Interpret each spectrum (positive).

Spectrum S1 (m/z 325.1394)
- LARGE [20-100%]: 191.0816 [C10H11N2O2+], 307.1283 [C15H19N2O5+]
- SMALL [0-20%]: 71.0494 [C4H7O+], 81.0337 [C5H5O+], 99.0441 [C5H7O2+], 147.0917 [C9H11N2+], 163.0392 [C9H7O3+], 173.0710 [C10H9N2O+], 175.0868 [C10H11N2O+], 325.1395 [C15H21N2O6+ precursor]
Result: Likely Quinoxalinedione + 2Methyl +, Cc1cc2[nH]c(=O)c(=O)n(CC(O)C(O)C(O)CO)c2cc1C (C15H20N2O6, [M+H]+). (p = 0.84). Elutes at 8.1 min.
Possible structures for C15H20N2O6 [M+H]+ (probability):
Quinoxalinedione + 2Methyl +, Cc1cc2[nH]c(=O)c(=O)n(CC(O)C(O)C(O)CO)c2cc1C: 0.84
something else: 0.16

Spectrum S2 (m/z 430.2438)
- LARGE [20-100%]: 115.0390 [C5H7O3+], 123.1169 [C9H15+], 159.0654 [C7H11O4+], 216.1233 [C10H18NO4+], 430.2438 [C21H36NO8+ precursor]
- SMALL [0-20%]: 81.0700 [C6H9+], 84.0809 [C5H10N+ tetrahydropyridinium (piperidine type)], 99.0441 [C5H7O2+], 102.0914 [C5H12NO+], 412.3212
Result: Likely COC(=O)CCC(=O)OCCN1C(C)(C)CC(OC(=O)CCC(=O)OC)CC1(C)C (C21H35NO8, [M+H]+). (p = 0.77). Elutes at 8.3 min.
Possible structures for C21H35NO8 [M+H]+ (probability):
COC(=O)CCC(=O)OCCN1C(C)(C)CC(OC(=O)CCC(=O)OC)CC1(C)C: 0.77
something else: 0.23

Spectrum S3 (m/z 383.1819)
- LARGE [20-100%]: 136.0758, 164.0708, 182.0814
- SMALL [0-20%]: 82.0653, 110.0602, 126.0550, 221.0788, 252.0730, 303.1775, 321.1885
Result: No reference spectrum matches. Candidate ion formulas, none certain: C18H27N2O7+ 0.46. Fragments with one fitting formula: 136.0758 C8H10NO+, 110.0602 C6H8NO+. Often a marker: 136.0758 (tyrosine immonium); isomers are possible. Elutes at 8.3 min.

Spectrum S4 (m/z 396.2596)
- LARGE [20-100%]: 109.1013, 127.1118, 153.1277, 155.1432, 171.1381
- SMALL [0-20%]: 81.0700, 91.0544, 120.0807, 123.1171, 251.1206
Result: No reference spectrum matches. Candidate ion formulas, none certain: C18H38NO8+ 0.68. Under C18H38NO8+: fragment formulas: 171.1381 C10H19O2+, 155.1432 C10H19O+, 153.1277 C10H17O+, 127.1118 C8H15O+, 123.1171 C9H15+, 109.1013 C8H13+, 91.0544 C7H7+, 81.0700 C6H9+. Elutes at 8.2 min.

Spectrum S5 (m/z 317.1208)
- LARGE [20-100%]: 317.1206 [C12H22NaO8+ precursor]
- SMALL [0-20%]: 85.0287 [C4H5O2+], 155.0681 [C6H12NaO3+], 185.0423 [C6H10NaO5+], 203.0528 [C6H12NaO6+], 229.0975, 243.1134, 271.1075, 299.1030, 302.0422
Result: Likely formula C12H22O8 ([M+Na]+, ion C12H22NaO8+). (p = 0.73). Elutes at 8.1 min.

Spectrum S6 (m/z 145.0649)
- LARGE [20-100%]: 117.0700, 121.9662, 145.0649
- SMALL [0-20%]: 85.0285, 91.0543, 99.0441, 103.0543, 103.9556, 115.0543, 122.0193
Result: The ion is C10H9O+. Elutes at 8.1 min.

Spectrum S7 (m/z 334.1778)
- LARGE [20-100%]: 120.0575 [C5H11ClN+]
- SMALL [0-20%]: 80.0264, 81.0700 [C6H9+], 84.0809, 95.0856, 115.0391, 123.1169 [C9H15+], 146.0732, 334.1780 [C16H29ClNO4+ precursor]
Result: Likely formula C16H28ClNO4 ([M+H]+, ion C16H29ClNO4+). (p = 0.77). Elutes at 8.1 min.
Possible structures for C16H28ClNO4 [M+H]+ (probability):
CC1(C)CC(OC(=O)CCCC(=O)O)CC(C)(C)N1CCCl (in silico): 0.14
something else: 0.86

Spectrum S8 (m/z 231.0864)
- LARGE [20-100%]: 113.0234 [C5H5O3+], 157.0498 [C7H9O4+], 158.0965, 175.0602 [C7H11O5+]
- SMALL [0-20%]: 73.0287 [C3H5O2+], 101.0234 [C4H5O3+], 131.0341 [C5H7O4+], 141.0546 [C7H9O3+], 159.0654 [C7H11O4+], 188.0709
Result: Tentative composition C10H15O6+. (p = 0.66). Elutes at 8.2 min.
Possible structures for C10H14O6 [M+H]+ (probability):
diethyl 5-oxooxolane-2,2-dicarboxylate, CCOC(=O)C1(C(=O)OCC)CCC(=O)O1: 0.11
something else: 0.89

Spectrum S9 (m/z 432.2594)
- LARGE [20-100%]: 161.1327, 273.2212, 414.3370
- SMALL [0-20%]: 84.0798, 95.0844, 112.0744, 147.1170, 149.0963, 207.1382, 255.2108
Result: Tentative composition C21H38NO8+. A better scan would help confirm this. Elutes at 8.2 min.

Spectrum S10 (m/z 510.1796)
- LARGE [20-100%]: 119.0493 [C8H7O+], 149.0599 [C9H9O2+], 151.0755 [C9H11O2+], 161.0598 [C10H9O2+], 167.0704 [C9H11O3+], 177.0548 [C10H9O3+], 181.0860 [C10H13O3+], 205.0860 [C12H13O3+], 209.0810 [C11H13O4+], 227.1643 [C13H23O3+]
Result: Tentative composition C24H32NO9S+. (p = 0.79). Elutes at 8.2 min.

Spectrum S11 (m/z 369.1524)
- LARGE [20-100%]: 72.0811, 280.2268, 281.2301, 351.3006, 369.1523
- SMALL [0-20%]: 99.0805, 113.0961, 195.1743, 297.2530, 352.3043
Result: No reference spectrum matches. Formula: undetermined. Fragments with one fitting formula: 113.0961 C7H13O+, 99.0805 C6H11O+, 72.0811 C4H10N+. Elutes at 8.3 min.

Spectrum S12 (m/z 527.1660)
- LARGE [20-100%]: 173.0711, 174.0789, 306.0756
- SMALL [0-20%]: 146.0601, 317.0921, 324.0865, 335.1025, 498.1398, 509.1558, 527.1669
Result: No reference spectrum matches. Candidate ion formulas, none certain: C26H27N2O10+ 0.76; C18H31N4O12S+ 0.17. Under C26H27N2O10+: peaks explained: 509.1558 C26H25N2O9+, 498.1398 C25H24NO10+, 335.1025 C19H15N2O4+, 324.0865 C18H14NO5+, 317.0921 C19H13N2O3+, 306.0756 C18H12NO4+, 173.0711 C10H9N2O+, 146.0601 C9H8NO+. Neutral losses: H2O to 509.1558. Elutes at 8.1 min.

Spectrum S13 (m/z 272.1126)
- LARGE [20-100%]: 154.0500 [C7H8NO3+], 172.0606 [C7H10NO4+], 272.1125 [C12H18NO6+ precursor]
- SMALL [0-20%]: 112.0394 [C5H6NO2+], 126.0551 [C6H8NO2+], 128.0343 [C5H6NO3+], 144.0293 [C5H6NO4+], 198.0762 [C9H12NO4+], 200.0918 [C9H14NO4+], 254.0718
Result: Tentative composition C12H18NO6+. (p = 0.53). Elutes at 8.2 min.

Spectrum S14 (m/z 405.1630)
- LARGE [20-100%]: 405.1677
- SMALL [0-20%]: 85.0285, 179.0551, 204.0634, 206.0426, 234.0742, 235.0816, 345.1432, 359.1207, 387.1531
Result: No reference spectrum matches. Candidate ion formulas, none certain: C18H26N2NaO7+ 0.86. The first would be C18H26N2O7 as [M+Na]+. Under C18H26N2NaO7+: assigned ions: 387.1531 C18H24N2NaO6+, 359.1207 C16H20N2NaO6+, 345.1432 C16H22N2NaO5+, 235.0816 C9H15O7+, 234.0742 C10H13NNaO4+, 206.0426 C8H9NNaO4+, 204.0634 C9H11NNaO3+, 179.0551 C6H11O6+, 85.0285 C4H5O2+. Neutral losses: H2O to 387.1531, C2H6O to 359.1207. Elutes at 8.2 min.

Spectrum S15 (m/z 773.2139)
- LARGE [20-100%]: 303.0495 [C15H11O7+]
- SMALL [0-20%]: 71.0495 [C4H7O+], 85.0285 [C4H5O2+], 97.0284, 127.0391, 129.0546, 447.3469, 465.1031 [C21H21O12+]
Result: Likely formula C33H40O21 ([M+H]+, ion C33H41O21+). (p = 1.00). Elutes at 8.2 min.
Possible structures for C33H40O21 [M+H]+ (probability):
CC1OC(OC2C(Oc3c(-c4ccc(O)c(O)c4)oc4cc(OC5OC(CO)C(O)C(O)C5O)cc(O)c4c3=O)OC(CO)C(O)C2O)C(O)C(O)C1O: 0.08
CC1OC(OCC2OC(Oc3c(-c4ccc(O)cc4)oc4cc(O)c(OC5OC(CO)C(O)C(O)C5O)c(O)c4c3=O)C(O)C(O)C2O)C(O)C(O)C1O: 0.04
CC1OC(OCC2OC(Oc3cc(O)c4c(=O)c(OC5OC(CO)C(O)C(O)C5O)c(-c5ccc(O)c(O)c5)oc4c3)C(O)C(O)C2O)C(O)C(O)C1O: 0.03
something else: 0.85

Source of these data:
Sample origin: Solanum lycopersicum
Mass spectrometer: Q Exactive
Method: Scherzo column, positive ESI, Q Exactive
Material: Seedling
Extract: methanol-water (1:1)
Time: 2 days post planting
Project: Tomato Endophyte Positive Mode
Tags: Tomato, Endophyte
